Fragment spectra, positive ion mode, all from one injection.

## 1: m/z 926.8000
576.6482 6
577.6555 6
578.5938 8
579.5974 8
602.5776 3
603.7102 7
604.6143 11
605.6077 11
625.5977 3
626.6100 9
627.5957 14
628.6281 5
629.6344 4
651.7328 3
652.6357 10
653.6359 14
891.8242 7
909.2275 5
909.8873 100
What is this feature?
Tentative composition C59H106NO6+. What was isolated is the M+2 isotope of that ion. Retention 4180 s.

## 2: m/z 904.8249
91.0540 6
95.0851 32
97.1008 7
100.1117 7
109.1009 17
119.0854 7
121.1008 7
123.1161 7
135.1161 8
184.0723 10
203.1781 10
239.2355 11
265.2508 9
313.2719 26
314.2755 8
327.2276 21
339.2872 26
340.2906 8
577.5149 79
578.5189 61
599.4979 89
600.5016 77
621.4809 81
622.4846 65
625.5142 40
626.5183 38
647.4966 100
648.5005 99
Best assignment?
Fragments with one fitting formula: 135.1161 C10H15+, 123.1161 C9H15+, 121.1008 C9H13+, 119.0854 C9H11+, 109.1009 C8H13+, 100.1117 C6H14N+, 97.1008 C7H13+, 95.0851 C7H11+, 91.0540 C7H7+. Retention 4183 s.

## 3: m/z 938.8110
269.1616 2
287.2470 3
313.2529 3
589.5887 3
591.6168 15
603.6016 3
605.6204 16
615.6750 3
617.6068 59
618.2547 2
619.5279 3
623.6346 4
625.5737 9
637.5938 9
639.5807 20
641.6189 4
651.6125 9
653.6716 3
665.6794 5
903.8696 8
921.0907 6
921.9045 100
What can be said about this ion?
Tentative composition C60H108NO6+. Retention 4218 s.

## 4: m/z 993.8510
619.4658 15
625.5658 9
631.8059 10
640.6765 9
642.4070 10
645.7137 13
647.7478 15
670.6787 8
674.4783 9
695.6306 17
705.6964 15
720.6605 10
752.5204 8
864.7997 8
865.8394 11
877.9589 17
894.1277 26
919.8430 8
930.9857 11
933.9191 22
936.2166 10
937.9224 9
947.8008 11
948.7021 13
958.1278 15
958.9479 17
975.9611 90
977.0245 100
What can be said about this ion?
Tentative composition C63H113N2O6+. This ion alone may not settle the call. Retention 4229 s.

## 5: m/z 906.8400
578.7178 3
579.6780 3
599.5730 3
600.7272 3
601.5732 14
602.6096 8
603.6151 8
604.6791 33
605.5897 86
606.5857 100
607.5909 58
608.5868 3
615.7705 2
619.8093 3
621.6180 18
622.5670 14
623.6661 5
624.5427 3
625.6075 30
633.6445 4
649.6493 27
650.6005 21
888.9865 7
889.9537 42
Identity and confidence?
Tentative composition C57H112NO6+. Retention 4235 s.

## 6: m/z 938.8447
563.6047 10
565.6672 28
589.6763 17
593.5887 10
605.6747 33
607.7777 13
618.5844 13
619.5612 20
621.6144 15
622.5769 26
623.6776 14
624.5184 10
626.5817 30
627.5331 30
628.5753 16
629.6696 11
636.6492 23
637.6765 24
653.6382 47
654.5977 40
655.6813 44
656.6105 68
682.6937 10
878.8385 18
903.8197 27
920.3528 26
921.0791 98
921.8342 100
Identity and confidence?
Tentative composition C61H112NO5+. This ion alone may not settle the call. Retention 4301 s.

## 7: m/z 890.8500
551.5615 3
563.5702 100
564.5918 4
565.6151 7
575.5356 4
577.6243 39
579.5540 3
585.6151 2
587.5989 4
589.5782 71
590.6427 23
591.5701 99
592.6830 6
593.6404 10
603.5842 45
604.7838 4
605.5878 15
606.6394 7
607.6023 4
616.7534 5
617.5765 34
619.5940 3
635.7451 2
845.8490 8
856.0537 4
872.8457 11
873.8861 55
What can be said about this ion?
Tentative composition C57H112NO5+. Retention 4319 s.

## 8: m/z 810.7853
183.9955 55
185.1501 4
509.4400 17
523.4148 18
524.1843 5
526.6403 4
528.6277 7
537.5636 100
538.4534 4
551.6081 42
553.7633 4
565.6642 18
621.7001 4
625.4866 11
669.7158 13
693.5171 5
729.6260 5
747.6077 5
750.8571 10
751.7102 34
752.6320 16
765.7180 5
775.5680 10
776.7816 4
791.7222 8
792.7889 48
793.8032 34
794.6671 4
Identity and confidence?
Tentative composition C51H104NO5+. Retention 4324 s.

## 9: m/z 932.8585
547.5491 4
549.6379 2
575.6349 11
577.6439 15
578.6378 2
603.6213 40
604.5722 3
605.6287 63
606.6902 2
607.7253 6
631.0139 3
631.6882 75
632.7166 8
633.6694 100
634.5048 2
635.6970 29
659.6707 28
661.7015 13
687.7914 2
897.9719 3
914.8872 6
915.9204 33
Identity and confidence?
Tentative composition C59H114NO6+. Retention 4356 s.

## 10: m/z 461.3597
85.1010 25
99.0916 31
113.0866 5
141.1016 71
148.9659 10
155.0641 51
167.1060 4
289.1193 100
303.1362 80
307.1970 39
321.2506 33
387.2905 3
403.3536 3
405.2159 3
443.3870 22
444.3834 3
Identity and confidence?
Fragments with one fitting formula: 141.1016 C7H13N2O+, 99.0916 C5H11N2+, 85.1010 C6H13+. Retention 4365 s.

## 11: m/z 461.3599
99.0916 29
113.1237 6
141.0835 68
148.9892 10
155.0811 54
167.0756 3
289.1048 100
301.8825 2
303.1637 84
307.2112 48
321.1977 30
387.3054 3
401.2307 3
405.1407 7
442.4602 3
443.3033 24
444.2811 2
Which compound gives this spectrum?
Fragments with one fitting formula: 155.0811 C7H11N2O2+, 99.0916 C5H11N2+. Retention 4428 s.

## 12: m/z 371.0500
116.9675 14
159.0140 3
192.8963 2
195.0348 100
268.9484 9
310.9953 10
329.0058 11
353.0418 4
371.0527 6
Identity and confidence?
Tentative formulas, best first: C15H16FN2O4S2+ 0.36. Retention 4508 s.

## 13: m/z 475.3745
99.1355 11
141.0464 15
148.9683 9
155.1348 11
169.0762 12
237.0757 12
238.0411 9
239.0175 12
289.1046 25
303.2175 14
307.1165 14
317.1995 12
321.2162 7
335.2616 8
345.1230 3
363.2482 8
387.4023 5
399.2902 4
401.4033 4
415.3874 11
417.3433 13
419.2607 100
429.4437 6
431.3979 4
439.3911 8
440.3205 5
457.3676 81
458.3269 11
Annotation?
Tentative composition C30H51O4+. Much of the strong signal is not assigned to this ion. Retention 4579 s.

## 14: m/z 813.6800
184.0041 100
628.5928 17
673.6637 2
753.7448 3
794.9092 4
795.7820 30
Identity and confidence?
Tentative composition C47H94N2O6P+. This scan alone may not settle the call. Retention 4621 s.

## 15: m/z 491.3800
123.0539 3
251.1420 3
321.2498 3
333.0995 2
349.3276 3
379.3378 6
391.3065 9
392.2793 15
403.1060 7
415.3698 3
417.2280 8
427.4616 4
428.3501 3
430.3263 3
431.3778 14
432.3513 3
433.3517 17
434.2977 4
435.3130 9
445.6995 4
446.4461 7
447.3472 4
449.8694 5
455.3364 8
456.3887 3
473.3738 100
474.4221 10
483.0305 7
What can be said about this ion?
Tentative formulas, best first: C29H51N2O4+ 0.11. Retention 4661 s.

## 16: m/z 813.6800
184.0361 100 C4H11NO5P+
627.9966 2
628.6868 17
753.6857 3
754.7252 3
755.7279 2
795.6760 35
Identity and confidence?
Ion C47H94N2O6P+, likely [M+H]+ of C47H93N2O6P; structure open. Class: Sphingolipids. This scan alone may not settle the call. Retention 4682 s.

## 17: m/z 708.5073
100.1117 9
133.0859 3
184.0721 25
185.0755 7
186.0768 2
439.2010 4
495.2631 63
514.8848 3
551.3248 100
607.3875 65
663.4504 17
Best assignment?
Mass differences fit C2H7N to 663.4504. Fragments with one fitting formula: 100.1117 C6H14N+. Retention 4710 s.

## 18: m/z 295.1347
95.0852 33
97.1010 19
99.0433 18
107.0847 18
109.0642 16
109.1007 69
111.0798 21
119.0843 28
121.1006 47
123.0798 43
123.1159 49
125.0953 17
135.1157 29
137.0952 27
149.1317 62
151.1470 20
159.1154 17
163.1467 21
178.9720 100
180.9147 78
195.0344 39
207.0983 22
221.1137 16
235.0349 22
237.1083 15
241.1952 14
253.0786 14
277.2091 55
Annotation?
Fragments with one fitting formula: 163.1467 C12H19+, 159.1154 C12H15+, 151.1470 C11H19+, 149.1317 C11H17+, 135.1157 C10H15+, 123.1159 C9H15+, 121.1006 C9H13+, 119.0843 C9H11+, 109.1007 C8H13+, 107.0847 C8H11+, 97.1010 C7H13+, 95.0852 C7H11+. Retention 4784 s.

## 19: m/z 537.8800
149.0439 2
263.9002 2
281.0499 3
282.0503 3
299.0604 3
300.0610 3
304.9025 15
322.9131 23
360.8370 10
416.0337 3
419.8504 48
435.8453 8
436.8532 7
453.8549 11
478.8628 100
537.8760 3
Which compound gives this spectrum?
Likely inorganic or metal-containing ion. Retention 4798 s.

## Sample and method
Organism: Mus musculus
MS platform: LTQ Orbitrap Velos
Study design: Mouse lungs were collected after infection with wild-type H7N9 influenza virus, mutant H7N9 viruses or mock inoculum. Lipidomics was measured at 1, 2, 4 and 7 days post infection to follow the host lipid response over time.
Material: lung
Method: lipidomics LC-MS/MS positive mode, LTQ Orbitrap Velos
Time: 4 days
Study: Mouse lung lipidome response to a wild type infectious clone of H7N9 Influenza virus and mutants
Tags: omics, lipidomics, H7N9
Accession: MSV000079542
